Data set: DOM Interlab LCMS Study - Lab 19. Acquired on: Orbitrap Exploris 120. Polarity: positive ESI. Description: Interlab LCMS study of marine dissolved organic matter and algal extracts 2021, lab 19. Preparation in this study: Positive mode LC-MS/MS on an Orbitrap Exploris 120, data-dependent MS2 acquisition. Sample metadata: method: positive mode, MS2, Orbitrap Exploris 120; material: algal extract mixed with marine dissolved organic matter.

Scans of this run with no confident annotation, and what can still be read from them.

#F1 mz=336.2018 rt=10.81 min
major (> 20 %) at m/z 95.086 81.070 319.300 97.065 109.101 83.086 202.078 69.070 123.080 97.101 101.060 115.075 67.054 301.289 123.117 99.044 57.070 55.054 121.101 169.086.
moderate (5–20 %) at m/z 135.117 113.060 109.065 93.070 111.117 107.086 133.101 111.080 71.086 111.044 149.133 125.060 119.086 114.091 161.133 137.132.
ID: Likely formula C15H26O7 ([M+NH4]+, ion C15H30NO7+). Confidence 0.80.
Peak assignments: 55.054 C4H7+; 57.070 C4H9+; 67.054 C5H7+; 69.070 C5H9+; 71.086 C5H11+; 81.070 C6H9+; 83.086 C6H11+; 93.070 C7H9+; 95.086 C7H11+; 97.065 C6H9O+; 97.101 C7H13+; 99.044 C5H7O2+; 101.060 C5H9O2+; 107.086 C8H11+; 109.065 C7H9O+; 109.101 C8H13+; 111.044 C6H7O2+; 111.080 C7H11O+; 111.117 C8H15+; 113.060 C6H9O2+; 115.075 C6H11O2+; 119.086 C9H11+; 123.117 C9H15+; 125.060 C7H9O2+; 133.101 C10H13+; 135.117 C10H15+; 137.132 C10H17+; 149.133 C11H17+; 161.133 C12H17+; 169.086 C9H13O3+

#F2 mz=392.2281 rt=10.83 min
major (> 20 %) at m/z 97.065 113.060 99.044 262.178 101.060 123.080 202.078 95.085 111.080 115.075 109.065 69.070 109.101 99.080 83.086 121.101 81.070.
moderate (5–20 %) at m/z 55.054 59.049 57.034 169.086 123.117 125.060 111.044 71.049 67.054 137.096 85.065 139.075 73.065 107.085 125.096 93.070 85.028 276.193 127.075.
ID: Ion formula probably C18H34NO8+. Confidence 0.59.
Peak assignments: 55.054 C4H7+; 57.034 C3H5O+; 59.049 C3H7O+; 67.054 C5H7+; 69.070 C5H9+; 71.049 C4H7O+; 73.065 C4H9O+; 81.070 C6H9+; 83.086 C6H11+; 85.028 C4H5O2+; 85.065 C5H9O+; 93.070 C7H9+; 95.085 C7H11+; 97.065 C6H9O+; 99.044 C5H7O2+; 99.080 C6H11O+; 101.060 C5H9O2+; 107.085 C8H11+; 109.065 C7H9O+; 109.101 C8H13+; 111.044 C6H7O2+; 111.080 C7H11O+; 113.060 C6H9O2+; 115.075 C6H11O2+; 123.117 C9H15+; 125.060 C7H9O2+; 125.096 C8H13O+; 127.075 C7H11O2+; 137.096 C9H13O+; 139.075 C8H11O2+; 169.086 C9H13O3+

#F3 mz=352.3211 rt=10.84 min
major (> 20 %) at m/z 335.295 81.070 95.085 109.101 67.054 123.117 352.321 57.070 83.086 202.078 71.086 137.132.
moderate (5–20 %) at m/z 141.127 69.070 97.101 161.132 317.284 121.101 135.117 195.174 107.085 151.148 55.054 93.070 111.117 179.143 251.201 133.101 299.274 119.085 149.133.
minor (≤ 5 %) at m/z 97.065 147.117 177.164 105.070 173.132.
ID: Tentatively the lipid FA 22:3 (C22H38O2, [M+NH4]+). Confidence 0.51.
Peak assignments: 55.054 C4H7+; 57.070 C4H9+; 67.054 C5H7+; 69.070 C5H9+; 71.086 C5H11+; 81.070 C6H9+; 83.086 C6H11+; 93.070 C7H9+; 95.085 C7H11+; 97.065 C6H9O+; 97.101 C7H13+; 107.085 C8H11+; 109.101 C8H13+; 111.117 C8H15+; 119.085 C9H11+; 123.117 C9H15+; 133.101 C10H13+; 135.117 C10H15+; 137.132 C10H17+; 141.127 C9H17O+; 149.133 C11H17+; 151.148 C11H19+; 161.132 C12H17+; 179.143 C12H19O+; 195.174 C13H23O+; 251.201 C16H27O2+; 299.274 C22H35+; 317.284 C22H37O+; 335.295 C22H39O2+; 352.321 C22H42NO2+ (precursor)

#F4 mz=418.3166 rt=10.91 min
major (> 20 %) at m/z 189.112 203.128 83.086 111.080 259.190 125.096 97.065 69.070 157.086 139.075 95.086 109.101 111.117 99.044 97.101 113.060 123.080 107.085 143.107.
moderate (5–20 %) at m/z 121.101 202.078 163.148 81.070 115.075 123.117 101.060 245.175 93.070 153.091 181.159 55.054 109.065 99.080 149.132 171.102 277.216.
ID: Likely formula C22H40O6 ([M+NH4]+, ion C22H44NO6+). Confidence 0.84.
Peak assignments: 55.054 C4H7+; 69.070 C5H9+; 81.070 C6H9+; 83.086 C6H11+; 93.070 C7H9+; 95.086 C7H11+; 97.065 C6H9O+; 97.101 C7H13+; 99.044 C5H7O2+; 99.080 C6H11O+; 101.060 C5H9O2+; 107.085 C8H11+; 109.065 C7H9O+; 109.101 C8H13+; 111.080 C7H11O+; 111.117 C8H15+; 113.060 C6H9O2+; 115.075 C6H11O2+; 123.117 C9H15+; 125.096 C8H13O+; 139.075 C8H11O2+; 143.107 C8H15O2+; 149.132 C11H17+; 153.091 C9H13O2+; 157.086 C8H13O3+; 163.148 C12H19+; 171.102 C9H15O3+; 181.159 C12H21O+; 189.112 C9H17O4+; 203.128 C10H19O4+; 245.175 C13H25O4+; 259.190 C14H27O4+

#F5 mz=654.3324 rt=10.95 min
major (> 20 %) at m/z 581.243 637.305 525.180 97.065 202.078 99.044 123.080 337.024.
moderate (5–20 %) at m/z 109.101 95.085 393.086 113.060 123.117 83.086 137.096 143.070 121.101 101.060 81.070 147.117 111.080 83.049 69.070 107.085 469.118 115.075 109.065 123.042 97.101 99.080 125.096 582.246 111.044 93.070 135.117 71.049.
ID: Ion formula probably C33H54NO8P2+. A better scan would help confirm this. Confidence 0.76.
Peak assignments: 69.070 C5H9+; 71.049 C4H7O+; 81.070 C6H9+; 83.049 C5H7O+; 83.086 C6H11+; 93.070 C7H9+; 95.085 C7H11+; 97.065 C6H9O+; 97.101 C7H13+; 99.044 C5H7O2+; 99.080 C6H11O+; 101.060 C5H9O2+; 107.085 C8H11+; 109.065 C7H9O+; 109.101 C8H13+; 111.044 C6H7O2+; 111.080 C7H11O+; 113.060 C6H9O2+; 115.075 C6H11O2+; 123.117 C9H15+; 125.096 C8H13O+; 135.117 C10H15+; 137.096 C9H13O+; 143.070 C7H11O3+; 147.117 C11H15+; 337.024 C11H15O8P2+; 393.086 C15H23O8P2+; 469.118 C21H27O8P2+; 525.180 C25H35O8P2+; 581.243 C29H43O8P2+; 637.305 C33H51O8P2+

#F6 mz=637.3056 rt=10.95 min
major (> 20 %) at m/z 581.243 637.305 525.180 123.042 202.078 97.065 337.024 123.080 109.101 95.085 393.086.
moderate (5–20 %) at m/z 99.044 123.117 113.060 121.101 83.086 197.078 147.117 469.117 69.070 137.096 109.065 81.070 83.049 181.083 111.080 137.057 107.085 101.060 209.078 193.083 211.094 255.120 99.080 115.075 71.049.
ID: Ion formula probably C33H51O8P2+. This ion alone may not settle the call. Confidence 0.71.
Peak assignments: 69.070 C5H9+; 71.049 C4H7O+; 81.070 C6H9+; 83.049 C5H7O+; 83.086 C6H11+; 95.085 C7H11+; 97.065 C6H9O+; 99.044 C5H7O2+; 99.080 C6H11O+; 101.060 C5H9O2+; 107.085 C8H11+; 109.065 C7H9O+; 109.101 C8H13+; 111.080 C7H11O+; 113.060 C6H9O2+; 115.075 C6H11O2+; 123.117 C9H15+; 137.096 C9H13O+; 147.117 C11H15+; 337.024 C11H15O8P2+; 393.086 C15H23O8P2+; 469.117 C21H27O8P2+; 525.180 C25H35O8P2+; 581.243 C29H43O8P2+; 637.305 C33H51O8P2+ (precursor)

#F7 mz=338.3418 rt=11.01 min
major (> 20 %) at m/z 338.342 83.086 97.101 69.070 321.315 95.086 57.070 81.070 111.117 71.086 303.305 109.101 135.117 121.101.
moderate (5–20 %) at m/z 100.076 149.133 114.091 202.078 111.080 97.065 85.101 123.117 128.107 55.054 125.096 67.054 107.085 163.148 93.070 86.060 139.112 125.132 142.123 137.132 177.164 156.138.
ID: Likely formula C22H43NO ([M+H]+, ion C22H44NO+). Likely class: Fatty Acyls. Confidence 0.95.
Peak assignments: 55.054 C4H7+; 57.070 C4H9+; 67.054 C5H7+; 69.070 C5H9+; 71.086 C5H11+; 81.070 C6H9+; 83.086 C6H11+; 85.101 C6H13+; 86.060 C4H8NO+; 93.070 C7H9+; 95.086 C7H11+; 97.065 C6H9O+; 97.101 C7H13+; 100.076 C5H10NO+; 107.085 C8H11+; 109.101 C8H13+; 111.080 C7H11O+; 111.117 C8H15+; 114.091 C6H12NO+; 123.117 C9H15+; 125.096 C8H13O+; 125.132 C9H17+; 128.107 C7H14NO+; 135.117 C10H15+; 137.132 C10H17+; 139.112 C9H15O+; 142.123 C8H16NO+; 149.133 C11H17+; 156.138 C9H18NO+; 163.148 C12H19+; 177.164 C13H21+; 303.305 C22H39+; 321.315 C22H41O+; 338.342 C22H44NO+ (precursor)

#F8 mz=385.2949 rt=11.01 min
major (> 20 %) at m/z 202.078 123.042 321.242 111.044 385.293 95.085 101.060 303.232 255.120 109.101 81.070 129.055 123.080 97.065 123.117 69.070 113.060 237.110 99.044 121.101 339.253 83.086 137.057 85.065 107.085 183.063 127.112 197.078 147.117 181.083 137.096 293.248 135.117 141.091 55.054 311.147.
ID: Ion formula probably C22H41O5+. Confidence 0.56.
Peak assignments: 55.054 C4H7+; 69.070 C5H9+; 81.070 C6H9+; 83.086 C6H11+; 85.065 C5H9O+; 95.085 C7H11+; 97.065 C6H9O+; 99.044 C5H7O2+; 101.060 C5H9O2+; 107.085 C8H11+; 109.101 C8H13+; 111.044 C6H7O2+; 113.060 C6H9O2+; 123.117 C9H15+; 127.112 C8H15O+; 129.055 C6H9O3+; 135.117 C10H15+; 137.096 C9H13O+; 141.091 C8H13O2+; 147.117 C11H15+; 293.248 C19H33O2+; 303.232 C20H31O2+; 321.242 C20H33O3+; 339.253 C20H35O4+; 385.293 C22H41O5+ (precursor)

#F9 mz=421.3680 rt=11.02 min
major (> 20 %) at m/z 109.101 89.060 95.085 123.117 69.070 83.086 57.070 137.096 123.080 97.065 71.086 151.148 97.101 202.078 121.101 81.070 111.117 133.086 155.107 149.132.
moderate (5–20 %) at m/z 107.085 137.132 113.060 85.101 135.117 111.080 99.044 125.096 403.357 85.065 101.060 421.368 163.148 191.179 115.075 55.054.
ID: Likely formula C27H48O3 ([M+H]+, ion C27H49O3+). Confidence 0.74.
Peak assignments: 55.054 C4H7+; 57.070 C4H9+; 69.070 C5H9+; 71.086 C5H11+; 81.070 C6H9+; 83.086 C6H11+; 85.065 C5H9O+; 85.101 C6H13+; 95.085 C7H11+; 97.065 C6H9O+; 97.101 C7H13+; 99.044 C5H7O2+; 101.060 C5H9O2+; 107.085 C8H11+; 109.101 C8H13+; 111.080 C7H11O+; 111.117 C8H15+; 113.060 C6H9O2+; 115.075 C6H11O2+; 123.117 C9H15+; 125.096 C8H13O+; 135.117 C10H15+; 137.096 C9H13O+; 137.132 C10H17+; 149.132 C11H17+; 151.148 C11H19+; 155.107 C9H15O2+; 163.148 C12H19+; 191.179 C14H23+; 403.357 C27H47O2+; 421.368 C27H49O3+ (precursor)

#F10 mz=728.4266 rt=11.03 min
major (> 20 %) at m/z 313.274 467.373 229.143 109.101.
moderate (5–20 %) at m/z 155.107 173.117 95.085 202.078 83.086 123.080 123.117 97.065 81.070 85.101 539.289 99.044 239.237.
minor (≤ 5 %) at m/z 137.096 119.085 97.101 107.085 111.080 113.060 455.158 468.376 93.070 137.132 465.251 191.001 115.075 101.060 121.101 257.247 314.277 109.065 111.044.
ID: Tentatively the lipid SQDG 25:1;O (C34H62O13S, [M+NH4]+). Confidence 0.82.
Peak assignments: 81.070 C6H9+; 83.086 C6H11+; 85.101 C6H13+; 95.085 C7H11+; 97.065 C6H9O+; 97.101 C7H13+; 99.044 C5H7O2+; 107.085 C8H11+; 109.101 C8H13+; 111.080 C7H11O+; 119.085 C9H11+; 123.117 C9H15+; 137.096 C9H13O+; 155.107 C9H15O2+; 173.117 C9H17O3+; 229.143 C12H21O4+; 239.237 C16H31O+; 313.274 C19H37O3+; 467.373 C28H51O5+; 539.289 C25H47O10S+

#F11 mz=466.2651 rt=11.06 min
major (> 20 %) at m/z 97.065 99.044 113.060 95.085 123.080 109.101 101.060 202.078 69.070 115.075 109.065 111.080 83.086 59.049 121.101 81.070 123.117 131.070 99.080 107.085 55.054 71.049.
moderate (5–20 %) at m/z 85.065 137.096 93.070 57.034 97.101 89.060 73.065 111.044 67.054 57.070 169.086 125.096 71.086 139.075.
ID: Likely formula C21H36O10 ([M+NH4]+, ion C21H40NO10+). Confidence 0.88.
Peak assignments: 55.054 C4H7+; 57.034 C3H5O+; 57.070 C4H9+; 59.049 C3H7O+; 67.054 C5H7+; 69.070 C5H9+; 71.049 C4H7O+; 71.086 C5H11+; 73.065 C4H9O+; 81.070 C6H9+; 83.086 C6H11+; 85.065 C5H9O+; 89.060 C4H9O2+; 93.070 C7H9+; 95.085 C7H11+; 97.065 C6H9O+; 97.101 C7H13+; 99.044 C5H7O2+; 99.080 C6H11O+; 101.060 C5H9O2+; 107.085 C8H11+; 109.065 C7H9O+; 109.101 C8H13+; 111.044 C6H7O2+; 111.080 C7H11O+; 113.060 C6H9O2+; 115.075 C6H11O2+; 123.117 C9H15+; 125.096 C8H13O+; 131.070 C6H11O3+; 137.096 C9H13O+; 139.075 C8H11O2+; 169.086 C9H13O3+

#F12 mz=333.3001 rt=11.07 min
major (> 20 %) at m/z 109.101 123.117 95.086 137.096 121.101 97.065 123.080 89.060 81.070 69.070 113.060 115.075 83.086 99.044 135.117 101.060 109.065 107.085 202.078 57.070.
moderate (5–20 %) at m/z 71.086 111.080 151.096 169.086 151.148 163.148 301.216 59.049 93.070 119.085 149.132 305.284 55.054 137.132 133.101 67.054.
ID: Ion formula probably C19H41O4+. The call may need more than this one scan. Confidence 0.61.
Possible structures for C19H40O4 [M+H]+ (probability): 2-[2-(2-tridecoxyethoxy)ethoxy]ethanol, CCCCCCCCCCCCCOCCOCCOCCO 26%; none of these 74%
Peak assignments: 55.054 C4H7+; 57.070 C4H9+; 59.049 C3H7O+; 67.054 C5H7+; 69.070 C5H9+; 71.086 C5H11+; 81.070 C6H9+; 83.086 C6H11+; 93.070 C7H9+; 95.086 C7H11+; 97.065 C6H9O+; 99.044 C5H7O2+; 101.060 C5H9O2+; 107.085 C8H11+; 109.065 C7H9O+; 109.101 C8H13+; 111.080 C7H11O+; 113.060 C6H9O2+; 115.075 C6H11O2+; 119.085 C9H11+; 123.117 C9H15+; 133.101 C10H13+; 135.117 C10H15+; 137.096 C9H13O+; 137.132 C10H17+; 149.132 C11H17+; 151.096 C6H15O4+; 151.148 C11H19+; 163.148 C12H19+

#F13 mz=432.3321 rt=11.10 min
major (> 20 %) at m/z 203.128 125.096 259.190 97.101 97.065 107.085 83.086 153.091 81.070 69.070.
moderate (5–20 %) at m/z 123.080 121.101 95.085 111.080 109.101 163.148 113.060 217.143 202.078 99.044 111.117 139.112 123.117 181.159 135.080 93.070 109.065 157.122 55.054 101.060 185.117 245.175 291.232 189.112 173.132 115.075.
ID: Likely formula C23H42O6 ([M+NH4]+, ion C23H46NO6+). Confidence 0.85.
Peak assignments: 55.054 C4H7+; 69.070 C5H9+; 81.070 C6H9+; 83.086 C6H11+; 93.070 C7H9+; 95.085 C7H11+; 97.065 C6H9O+; 97.101 C7H13+; 99.044 C5H7O2+; 101.060 C5H9O2+; 107.085 C8H11+; 109.065 C7H9O+; 109.101 C8H13+; 111.080 C7H11O+; 111.117 C8H15+; 113.060 C6H9O2+; 115.075 C6H11O2+; 123.117 C9H15+; 125.096 C8H13O+; 135.080 C9H11O+; 139.112 C9H15O+; 153.091 C9H13O2+; 157.122 C9H17O2+; 163.148 C12H19+; 173.132 C13H17+; 181.159 C12H21O+; 185.117 C10H17O3+; 189.112 C9H17O4+; 203.128 C10H19O4+; 217.143 C11H21O4+; 245.175 C13H25O4+; 259.190 C14H27O4+

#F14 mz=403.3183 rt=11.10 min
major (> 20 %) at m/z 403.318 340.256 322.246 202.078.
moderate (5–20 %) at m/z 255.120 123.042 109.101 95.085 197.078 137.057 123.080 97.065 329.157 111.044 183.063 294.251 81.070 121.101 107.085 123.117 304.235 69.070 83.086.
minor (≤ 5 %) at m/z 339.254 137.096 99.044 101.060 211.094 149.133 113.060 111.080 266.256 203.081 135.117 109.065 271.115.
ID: Likely formula C24H44O3 ([M+Na]+, ion C24H44NaO3+). This ion alone may not settle the call. Confidence 0.77.
Peak assignments: 69.070 C5H9+; 81.070 C6H9+; 83.086 C6H11+; 95.085 C7H11+; 97.065 C6H9O+; 99.044 C5H7O2+; 101.060 C5H9O2+; 107.085 C8H11+; 109.065 C7H9O+; 109.101 C8H13+; 111.044 C6H7O2+; 111.080 C7H11O+; 113.060 C6H9O2+; 123.042 C5H8NaO2+; 123.117 C9H15+; 135.117 C10H15+; 137.057 C6H10NaO2+; 137.096 C9H13O+; 149.133 C11H17+; 403.318 C24H44NaO3+ (precursor)

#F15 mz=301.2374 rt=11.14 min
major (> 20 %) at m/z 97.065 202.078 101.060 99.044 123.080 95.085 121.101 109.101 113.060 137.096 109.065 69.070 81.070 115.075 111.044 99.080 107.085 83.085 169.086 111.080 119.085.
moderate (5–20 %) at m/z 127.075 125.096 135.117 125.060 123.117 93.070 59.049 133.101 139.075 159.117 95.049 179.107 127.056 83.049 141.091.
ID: Likely formula C17H32O4 ([M+H]+, ion C17H33O4+). Confidence 0.89.
Peak assignments: 59.049 C3H7O+; 69.070 C5H9+; 81.070 C6H9+; 83.049 C5H7O+; 83.085 C6H11+; 93.070 C7H9+; 95.049 C6H7O+; 95.085 C7H11+; 97.065 C6H9O+; 99.044 C5H7O2+; 99.080 C6H11O+; 101.060 C5H9O2+; 107.085 C8H11+; 109.065 C7H9O+; 109.101 C8H13+; 111.044 C6H7O2+; 111.080 C7H11O+; 113.060 C6H9O2+; 115.075 C6H11O2+; 119.085 C9H11+; 123.117 C9H15+; 125.060 C7H9O2+; 125.096 C8H13O+; 127.075 C7H11O2+; 133.101 C10H13+; 135.117 C10H15+; 137.096 C9H13O+; 139.075 C8H11O2+; 141.091 C8H13O2+; 159.117 C12H15+

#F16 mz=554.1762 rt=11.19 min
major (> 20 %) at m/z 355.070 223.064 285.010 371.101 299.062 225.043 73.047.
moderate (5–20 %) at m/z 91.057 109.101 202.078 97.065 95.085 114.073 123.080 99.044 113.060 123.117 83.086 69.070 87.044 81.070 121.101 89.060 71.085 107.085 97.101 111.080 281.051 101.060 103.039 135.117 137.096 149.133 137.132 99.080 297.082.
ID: Small ions: 149.133 C11H17+, 137.132 C10H17+, 137.096 C9H13O+, 135.117 C10H15+, 123.117 C9H15+, 113.060 C6H9O2+, 111.080 C7H11O+, 109.101 C8H13+, 107.085 C8H11+, 103.039 C4H7O3+, 101.060 C5H9O2+, 99.080 C6H11O+, 99.044 C5H7O2+, 97.101 C7H13+, 97.065 C6H9O+, 95.085 C7H11+, 89.060 C4H9O2+, 87.044 C4H7O2+, 83.086 C6H11+, 81.070 C6H9+, 71.085 C5H11+, 69.070 C5H9+. Formula: undetermined. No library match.
